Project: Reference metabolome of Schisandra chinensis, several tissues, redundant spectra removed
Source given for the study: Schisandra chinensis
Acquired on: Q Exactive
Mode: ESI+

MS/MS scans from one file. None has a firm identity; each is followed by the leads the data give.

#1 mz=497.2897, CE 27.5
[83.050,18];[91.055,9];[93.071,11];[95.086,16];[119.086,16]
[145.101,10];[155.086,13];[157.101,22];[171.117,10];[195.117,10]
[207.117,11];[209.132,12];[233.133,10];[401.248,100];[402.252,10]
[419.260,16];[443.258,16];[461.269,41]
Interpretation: Best ion formula, uncertain: C30H41O6+.
Peak formulas, by exact mass: 83.050 C5H7O+; 91.055 C7H7+; 93.071 C7H9+; 95.086 C7H11+; 119.086 C9H11+; 145.101 C11H13+; 155.086 C12H11+; 157.101 C12H13+; 171.117 C13H15+; 195.117 C15H15+; 207.117 C16H15+; 209.132 C16H17+; 233.133 C18H17+; 401.248 C28H33O2+; 419.260 C28H35O3+; 443.258 C30H35O3+; 461.269 C30H37O4+

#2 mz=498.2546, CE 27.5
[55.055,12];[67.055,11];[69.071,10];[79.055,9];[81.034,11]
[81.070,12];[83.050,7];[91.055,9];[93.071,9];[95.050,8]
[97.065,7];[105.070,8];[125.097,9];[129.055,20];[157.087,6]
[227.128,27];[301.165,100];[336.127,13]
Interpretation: C21H40NO12+; most likely C21H36O12 as [M+NH4]+. No structure assigned.
Peak formulas, by exact mass: 55.055 C4H7+; 67.055 C5H7+; 69.071 C5H9+; 79.055 C6H7+; 81.034 C5H5O+; 81.070 C6H9+; 83.050 C5H7O+; 91.055 C7H7+; 93.071 C7H9+; 95.050 C6H7O+; 97.065 C6H9O+; 105.070 C8H9+; 125.097 C8H13O+; 129.055 C6H9O3+; 157.087 C8H13O3+; 227.128 C12H19O4+; 301.165 C15H25O6+

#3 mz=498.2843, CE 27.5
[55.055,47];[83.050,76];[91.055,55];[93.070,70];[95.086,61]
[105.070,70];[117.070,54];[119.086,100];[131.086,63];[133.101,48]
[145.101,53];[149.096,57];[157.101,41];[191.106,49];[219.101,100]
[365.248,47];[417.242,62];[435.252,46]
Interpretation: Low-mass fragments fit 157.101 C12H13+, 149.096 C10H13O+, 145.101 C11H13+, 133.101 C10H13+, 131.086 C10H11+, 119.086 C9H11+, 117.070 C9H9+, 105.070 C8H9+, 95.086 C7H11+, 93.070 C7H9+, 91.055 C7H7+, 83.050 C5H7O+. Possible markers: 91.055 (benzyl or tropylium).

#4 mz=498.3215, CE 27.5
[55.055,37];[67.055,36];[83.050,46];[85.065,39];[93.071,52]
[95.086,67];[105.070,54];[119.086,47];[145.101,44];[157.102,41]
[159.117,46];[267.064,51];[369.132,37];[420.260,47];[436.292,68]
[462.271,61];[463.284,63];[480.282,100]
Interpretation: Best ion formula, uncertain: C30H44NO5+.
Peak formulas, by exact mass: 55.055 C4H7+; 67.055 C5H7+; 83.050 C5H7O+; 85.065 C5H9O+; 93.071 C7H9+; 95.086 C7H11+; 105.070 C8H9+; 119.086 C9H11+; 145.101 C11H13+; 157.102 C12H13+; 159.117 C12H15+; 463.284 C30H39O4+

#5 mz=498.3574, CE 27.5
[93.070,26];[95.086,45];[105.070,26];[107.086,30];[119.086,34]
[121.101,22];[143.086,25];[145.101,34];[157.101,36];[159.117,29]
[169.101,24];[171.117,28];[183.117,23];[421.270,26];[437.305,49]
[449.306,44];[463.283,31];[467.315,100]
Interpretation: Best ion formula, uncertain: C31H48NO4+.
Peak formulas, by exact mass: 93.070 C7H9+; 95.086 C7H11+; 105.070 C8H9+; 107.086 C8H11+; 119.086 C9H11+; 121.101 C9H13+; 143.086 C11H11+; 145.101 C11H13+; 157.101 C12H13+; 159.117 C12H15+; 169.101 C13H13+; 171.117 C13H15+; 183.117 C14H15+; 437.305 C29H41O3+; 449.306 C30H41O3+

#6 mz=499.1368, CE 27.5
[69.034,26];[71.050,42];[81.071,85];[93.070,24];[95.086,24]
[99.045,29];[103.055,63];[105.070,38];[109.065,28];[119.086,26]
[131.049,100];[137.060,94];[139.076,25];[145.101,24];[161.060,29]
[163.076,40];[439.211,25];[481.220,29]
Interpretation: Low-mass fragments fit 145.101 C11H13+, 139.076 C8H11O2+, 137.060 C8H9O2+, 119.086 C9H11+, 109.065 C7H9O+, 105.070 C8H9+, 103.055 C8H7+, 99.045 C5H7O2+, 93.070 C7H9+.

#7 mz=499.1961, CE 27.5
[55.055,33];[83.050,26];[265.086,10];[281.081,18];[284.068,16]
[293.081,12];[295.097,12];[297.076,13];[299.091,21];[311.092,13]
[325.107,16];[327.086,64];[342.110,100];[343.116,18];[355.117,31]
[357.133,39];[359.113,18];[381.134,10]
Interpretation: Best ion formula, uncertain: C27H31O9+.
Peak formulas, by exact mass: 55.055 C4H7+; 83.050 C5H7O+; 265.086 C17H13O3+; 281.081 C17H13O4+; 284.068 C16H12O5+•; 293.081 C18H13O4+; 295.097 C18H15O4+; 297.076 C17H13O5+; 299.091 C17H15O5+; 311.092 C18H15O5+; 325.107 C19H17O5+; 327.086 C18H15O6+; 342.110 C19H18O6+•; 355.117 C20H19O6+; 357.133 C20H21O6+; 359.113 C19H19O7+; 381.134 C22H21O6+

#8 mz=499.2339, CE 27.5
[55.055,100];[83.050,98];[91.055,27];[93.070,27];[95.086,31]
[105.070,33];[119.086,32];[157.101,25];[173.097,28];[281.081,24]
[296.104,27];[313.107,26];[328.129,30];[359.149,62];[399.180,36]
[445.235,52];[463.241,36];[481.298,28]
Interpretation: Low-mass fragments fit 157.101 C12H13+, 119.086 C9H11+, 105.070 C8H9+, 95.086 C7H11+, 93.070 C7H9+, 91.055 C7H7+. Possible markers: 91.055 (benzyl or tropylium).

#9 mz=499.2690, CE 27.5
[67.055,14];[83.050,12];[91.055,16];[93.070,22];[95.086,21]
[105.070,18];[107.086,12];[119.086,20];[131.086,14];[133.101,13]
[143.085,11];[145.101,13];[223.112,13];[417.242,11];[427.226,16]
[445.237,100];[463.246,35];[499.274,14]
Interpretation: C29H39O7+; most likely C29H38O7 as [M+H]+. No structure assigned.
Peak formulas, by exact mass: 67.055 C5H7+; 83.050 C5H7O+; 91.055 C7H7+; 93.070 C7H9+; 95.086 C7H11+; 105.070 C8H9+; 107.086 C8H11+; 119.086 C9H11+; 131.086 C10H11+; 133.101 C10H13+; 143.085 C11H11+; 145.101 C11H13+; 223.112 C16H15O+; 445.237 C29H33O4+; 499.274 precursor

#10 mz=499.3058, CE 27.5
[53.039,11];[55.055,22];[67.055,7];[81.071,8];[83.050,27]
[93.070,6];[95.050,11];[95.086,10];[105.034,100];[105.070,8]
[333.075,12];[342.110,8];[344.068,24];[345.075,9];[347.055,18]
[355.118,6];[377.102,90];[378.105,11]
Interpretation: Best ion formula, uncertain: C30H43O6+.
Peak formulas, by exact mass: 53.039 C4H5+; 55.055 C4H7+; 67.055 C5H7+; 81.071 C6H9+; 83.050 C5H7O+; 93.070 C7H9+; 95.050 C6H7O+; 95.086 C7H11+; 105.034 C7H5O+; 105.070 C8H9+

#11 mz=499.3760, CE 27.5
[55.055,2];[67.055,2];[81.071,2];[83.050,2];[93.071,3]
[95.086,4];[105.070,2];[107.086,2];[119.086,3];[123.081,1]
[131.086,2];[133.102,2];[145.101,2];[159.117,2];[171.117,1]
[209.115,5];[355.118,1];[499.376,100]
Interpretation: Best ion formula, uncertain: C30H52NaO4+.
Peak formulas, by exact mass: 55.055 C4H7+; 67.055 C5H7+; 81.071 C6H9+; 83.050 C5H7O+; 93.071 C7H9+; 95.086 C7H11+; 105.070 C8H9+; 107.086 C8H11+; 119.086 C9H11+; 123.081 C8H11O+; 131.086 C10H11+; 133.102 C10H13+; 145.101 C11H13+; 159.117 C12H15+; 171.117 C13H15+; 209.115 C10H18NaO3+; 499.376 precursor

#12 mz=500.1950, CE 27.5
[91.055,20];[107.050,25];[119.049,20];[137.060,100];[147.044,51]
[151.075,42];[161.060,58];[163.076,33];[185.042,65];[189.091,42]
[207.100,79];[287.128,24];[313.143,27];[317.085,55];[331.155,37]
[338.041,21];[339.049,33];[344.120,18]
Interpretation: Low-mass fragments fit 107.050 C7H7O+, 91.055 C7H7+. Possible markers: 91.055 (benzyl or tropylium).

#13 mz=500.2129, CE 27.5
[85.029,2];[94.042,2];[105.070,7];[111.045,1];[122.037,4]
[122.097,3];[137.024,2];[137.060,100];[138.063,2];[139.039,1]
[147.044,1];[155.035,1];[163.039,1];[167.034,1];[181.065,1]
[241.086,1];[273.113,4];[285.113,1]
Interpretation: Tentatively COc1cc(C(CO)C(O)c2ccc(OC3OC(CO)C(O)C(O)C3O)c(OC)c2)ccc1O or a related isomer (C23H30O11, [M+NH4]+).
Chance of each structure for C23H30O11 [M+NH4]+: Hovetrichoside A, COc1cc(C(CO)C(OC2OC(CO)C(O)C(O)C2O)c2ccc(O)c(OC)c2)ccc1O, p=12%; COc1cc(C(CO)C(O)c2ccc(OC3OC(CO)C(O)C(O)C3O)c(OC)c2)ccc1O, p=11%; something else, p=77%
Peak formulas, by exact mass: 105.070 C8H9+; 137.060 C8H9O2+

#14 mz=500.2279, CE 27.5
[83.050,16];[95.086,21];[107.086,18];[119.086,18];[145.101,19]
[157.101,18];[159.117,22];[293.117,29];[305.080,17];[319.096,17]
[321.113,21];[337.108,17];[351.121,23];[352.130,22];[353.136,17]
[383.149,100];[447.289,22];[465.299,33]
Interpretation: Low-mass fragments fit 159.117 C12H15+, 157.101 C12H13+, 145.101 C11H13+, 119.086 C9H11+, 107.086 C8H11+, 95.086 C7H11+, 83.050 C5H7O+.

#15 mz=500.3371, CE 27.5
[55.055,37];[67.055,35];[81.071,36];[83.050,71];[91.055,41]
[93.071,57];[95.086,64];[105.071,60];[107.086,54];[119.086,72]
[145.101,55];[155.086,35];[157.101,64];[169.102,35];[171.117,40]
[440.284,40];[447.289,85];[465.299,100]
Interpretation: C30H46NO5+; most likely C30H42O5 as [M+NH4]+. No structure assigned.
Peak formulas, by exact mass: 55.055 C4H7+; 67.055 C5H7+; 81.071 C6H9+; 83.050 C5H7O+; 91.055 C7H7+; 93.071 C7H9+; 95.086 C7H11+; 105.071 C8H9+; 107.086 C8H11+; 119.086 C9H11+; 145.101 C11H13+; 155.086 C12H11+; 157.101 C12H13+; 169.102 C13H13+; 171.117 C13H15+; 447.289 C30H39O3+

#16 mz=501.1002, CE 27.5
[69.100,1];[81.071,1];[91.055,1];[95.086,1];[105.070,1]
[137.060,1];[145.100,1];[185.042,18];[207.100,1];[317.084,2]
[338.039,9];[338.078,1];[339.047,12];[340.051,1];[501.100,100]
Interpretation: Tentatively Isorhamnetin-3-O-glucoside, COc1cc(-c2oc3cc(O)cc(O)c3c(=O)c2OC2OC(CO)C(O)C(O)C2O)ccc1O or a related isomer (C22H22O12, [M+Na]+). Class: Flavonoids.
Chance of each structure for C22H22O12 [M+Na]+: Isorhamnetin-3-O-glucoside, COc1cc(-c2oc3cc(O)cc(O)c3c(=O)c2OC2OC(CO)C(O)C(O)C2O)ccc1O, p=63%; Rhamnetin 3-galactoside, COc1cc(O)c2c(=O)c(OC3OC(CO)C(O)C(O)C3O)c(-c3ccc(O)c(O)c3)oc2c1, p=20%; something else, p=17%
Peak formulas, by exact mass: 137.060 C8H9O2+; 185.042 C6H10NaO5+; 207.100 C10H16NaO3+; 338.039 C16H11NaO7+•; 339.047 C16H12NaO7+; 501.100 precursor

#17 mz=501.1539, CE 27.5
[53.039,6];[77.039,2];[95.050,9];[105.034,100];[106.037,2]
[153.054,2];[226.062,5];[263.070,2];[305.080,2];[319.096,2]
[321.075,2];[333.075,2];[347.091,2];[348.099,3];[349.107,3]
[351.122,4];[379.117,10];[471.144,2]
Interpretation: Candidate ion formulas, none certain: C21H29N2O10S+, score 0.56. If C21H29N2O10S+: peaks explained: 379.117 C14H23N2O8S+, 105.034 C7H5O+, 95.050 C6H7O+, 53.039 C4H5+.

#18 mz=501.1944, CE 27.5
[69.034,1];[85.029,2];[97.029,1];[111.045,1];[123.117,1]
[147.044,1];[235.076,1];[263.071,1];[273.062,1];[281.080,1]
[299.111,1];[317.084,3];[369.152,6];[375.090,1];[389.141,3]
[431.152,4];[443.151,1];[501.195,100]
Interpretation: Mass differences fit C5H8O4 to 369.152. Low-mass fragments fit 123.117 C9H15+, 111.045 C6H7O2+, 97.029 C5H5O2+, 85.029 C4H5O2+.

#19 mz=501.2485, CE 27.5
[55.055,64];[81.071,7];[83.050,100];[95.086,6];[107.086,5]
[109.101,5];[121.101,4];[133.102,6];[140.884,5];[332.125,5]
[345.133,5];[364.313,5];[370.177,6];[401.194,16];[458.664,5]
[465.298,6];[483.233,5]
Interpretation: C28H37O8+; most likely C28H36O8 as [M+H]+. No structure assigned.
Chance of each structure for C28H36O8 [M+H]+: Angeloylgomisin H, CC=C(C)C(=O)Oc1c(OC)c(OC)cc2c1-c1c(cc(OC)c(OC)c1OC)CC(C)(O)C(C)C2, p=24%; CC=C(C)C(=O)Oc1c(OC)c(OC)cc2c1-c1c(cc(OC)c(OC)c1OC)C(O)C(C)C(C)C2, p=4%; something else, p=72%
Peak formulas, by exact mass: 55.055 C4H7+; 81.071 C6H9+; 83.050 C5H7O+; 95.086 C7H11+; 107.086 C8H11+; 109.101 C8H13+; 121.101 C9H13+; 133.102 C10H13+

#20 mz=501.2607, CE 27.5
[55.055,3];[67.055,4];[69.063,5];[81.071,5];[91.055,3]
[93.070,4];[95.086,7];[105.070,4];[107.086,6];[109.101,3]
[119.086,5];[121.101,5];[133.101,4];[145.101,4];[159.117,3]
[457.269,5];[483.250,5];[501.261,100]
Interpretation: Mass differences fit H2O to 483.250. Candidate ion formulas, none certain: C27H37N2O7+, score 0.51. Top candidate: [M+H]+ of C27H36N2O7. If C27H37N2O7+: main product ions: 483.250 C27H35N2O6+, 457.269 C26H37N2O5+, 159.117 C12H15+, 145.101 C11H13+, 133.101 C10H13+, 121.101 C9H13+, 119.086 C9H11+, 109.101 C8H13+, 107.086 C8H11+, 105.070 C8H9+, 95.086 C7H11+, 93.070 C7H9+, 91.055 C7H7+, 81.071 C6H9+, 67.055 C5H7+, 55.055 C4H7+.

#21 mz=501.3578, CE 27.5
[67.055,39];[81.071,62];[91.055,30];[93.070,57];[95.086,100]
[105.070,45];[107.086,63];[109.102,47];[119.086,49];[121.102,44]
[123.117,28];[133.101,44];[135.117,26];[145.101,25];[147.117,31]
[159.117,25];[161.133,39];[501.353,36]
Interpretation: Low-mass fragments fit 161.133 C12H17+, 159.117 C12H15+, 147.117 C11H15+, 145.101 C11H13+, 135.117 C10H15+, 133.101 C10H13+, 123.117 C9H15+, 121.102 C9H13+, 119.086 C9H11+, 109.102 C8H13+, 107.086 C8H11+, 105.070 C8H9+, 95.086 C7H11+, 93.070 C7H9+, 91.055 C7H7+. Possible markers: 91.055 (benzyl or tropylium).

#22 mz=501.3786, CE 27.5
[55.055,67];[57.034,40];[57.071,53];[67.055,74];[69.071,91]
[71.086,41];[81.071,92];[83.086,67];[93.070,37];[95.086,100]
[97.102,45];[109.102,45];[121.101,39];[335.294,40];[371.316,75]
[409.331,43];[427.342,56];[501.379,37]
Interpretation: Low-mass fragments fit 121.101 C9H13+, 109.102 C8H13+, 97.102 C7H13+, 95.086 C7H11+, 93.070 C7H9+.

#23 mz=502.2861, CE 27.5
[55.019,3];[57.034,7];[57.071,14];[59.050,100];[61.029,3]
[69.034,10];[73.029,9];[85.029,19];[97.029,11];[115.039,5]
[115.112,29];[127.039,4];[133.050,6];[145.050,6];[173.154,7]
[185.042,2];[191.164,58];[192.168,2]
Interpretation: Low-mass fragments fit 173.154 C10H21O2+, 145.050 C6H9O4+, 133.050 C5H9O4+, 115.112 C7H15O+, 97.029 C5H5O2+, 85.029 C4H5O2+.

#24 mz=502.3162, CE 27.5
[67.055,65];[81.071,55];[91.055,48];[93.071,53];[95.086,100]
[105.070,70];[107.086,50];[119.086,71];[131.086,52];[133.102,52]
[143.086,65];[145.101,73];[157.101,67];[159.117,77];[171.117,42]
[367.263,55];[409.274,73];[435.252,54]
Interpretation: Best ion formula, uncertain: C29H44NO6+.
Peak formulas, by exact mass: 67.055 C5H7+; 81.071 C6H9+; 91.055 C7H7+; 93.071 C7H9+; 95.086 C7H11+; 105.070 C8H9+; 107.086 C8H11+; 119.086 C9H11+; 131.086 C10H11+; 133.102 C10H13+; 143.086 C11H11+; 145.101 C11H13+; 157.101 C12H13+; 159.117 C12H15+; 171.117 C13H15+; 409.274 C27H37O3+

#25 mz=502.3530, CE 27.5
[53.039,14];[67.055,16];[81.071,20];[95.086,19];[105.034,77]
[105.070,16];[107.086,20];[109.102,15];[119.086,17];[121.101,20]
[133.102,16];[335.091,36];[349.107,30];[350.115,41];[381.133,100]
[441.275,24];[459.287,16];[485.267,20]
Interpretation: Best ion formula, uncertain: C30H48NO5+.
Peak formulas, by exact mass: 53.039 C4H5+; 67.055 C5H7+; 81.071 C6H9+; 95.086 C7H11+; 105.034 C7H5O+; 105.070 C8H9+; 107.086 C8H11+; 109.102 C8H13+; 119.086 C9H11+; 121.101 C9H13+; 133.102 C10H13+
